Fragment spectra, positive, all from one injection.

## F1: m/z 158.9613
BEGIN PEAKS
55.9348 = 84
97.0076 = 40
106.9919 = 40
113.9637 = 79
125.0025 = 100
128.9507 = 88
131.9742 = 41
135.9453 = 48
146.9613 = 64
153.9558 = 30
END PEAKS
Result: Reads as inorganic or metal-containing ion. Retention 143 s.

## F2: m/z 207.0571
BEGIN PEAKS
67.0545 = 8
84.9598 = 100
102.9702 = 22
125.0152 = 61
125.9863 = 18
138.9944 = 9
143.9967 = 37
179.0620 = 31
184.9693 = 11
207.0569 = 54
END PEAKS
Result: The ion is C12H12ClO+. A better scan would help confirm this. Some main peaks are unassigned, so the spectrum may be mixed. Retention 144 s.

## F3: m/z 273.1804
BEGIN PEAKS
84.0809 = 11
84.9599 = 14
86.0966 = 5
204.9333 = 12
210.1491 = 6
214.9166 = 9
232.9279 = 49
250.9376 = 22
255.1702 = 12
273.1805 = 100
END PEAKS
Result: Ion formula probably C13H25N2O4+. A better scan would help confirm this. Retention 145 s.

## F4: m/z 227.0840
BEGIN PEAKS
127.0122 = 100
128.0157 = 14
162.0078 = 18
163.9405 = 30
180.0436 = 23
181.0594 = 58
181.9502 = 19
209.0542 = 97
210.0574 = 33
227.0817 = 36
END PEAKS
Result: No annotation. Retention 145 s.

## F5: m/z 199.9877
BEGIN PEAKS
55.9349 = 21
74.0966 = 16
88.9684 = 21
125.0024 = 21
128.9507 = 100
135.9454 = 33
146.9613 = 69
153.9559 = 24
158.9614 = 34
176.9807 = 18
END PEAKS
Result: Reads as inorganic or metal-containing ion. Retention 147 s.

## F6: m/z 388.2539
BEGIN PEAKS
86.0964 = 4
87.0440 = 4 [C4H7O2+]
89.0597 = 100 [C4H9O2+ from *CCOCCO]
133.0859 = 63 [C6H13O3+ from *CCOCCOCCO]
177.1119 = 14 [C8H17O4+ from *CCOCCOCCOCCO]
371.2275 = 19 [C16H35O9+]
END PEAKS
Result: Likely Octaethylene glycol, OCCOCCOCCOCCOCCOCCOCCOCCO (C16H34O9, [M+NH4]+). Class: Organooxygen compounds. Retention 148 s.
Candidates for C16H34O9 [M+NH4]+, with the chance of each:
- Octaethylene glycol, OCCOCCOCCOCCOCCOCCOCCOCCO 0.90
- other 0.10

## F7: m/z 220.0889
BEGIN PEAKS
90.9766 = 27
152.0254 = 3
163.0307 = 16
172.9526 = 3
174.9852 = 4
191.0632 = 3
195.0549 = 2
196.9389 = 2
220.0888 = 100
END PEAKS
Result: The ion is C13H15ClN+. Another ion of the same compound would help confirm this. Retention 151 s.

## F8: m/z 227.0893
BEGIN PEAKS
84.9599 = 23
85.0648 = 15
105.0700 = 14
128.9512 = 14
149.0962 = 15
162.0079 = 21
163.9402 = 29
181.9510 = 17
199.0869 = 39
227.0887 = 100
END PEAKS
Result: Low-mass fragments fit 85.0648 C5H9O+. Retention 152 s.

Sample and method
Source: Mus musculus
Acquired on: Q Exactive
Preparation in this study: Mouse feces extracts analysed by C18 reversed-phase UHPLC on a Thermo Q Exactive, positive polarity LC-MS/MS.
Study design: Fecal metabolomics of mice on different diets (high-fat, low-fat, normal chow) comparing wild type with Fpr1 knockout mice, plus ob/ob mice. The study asks how Fpr1 loss and diet shape the gut metabolome in type 2 diabetes models.
Genotype: Fpr1 knockout
Medium: normal chow diet
Material: feces
Study: SEED - Fpr1
Keywords: Type 2 Diabetes, High Fat Diet, Metabolomics, Fpr1
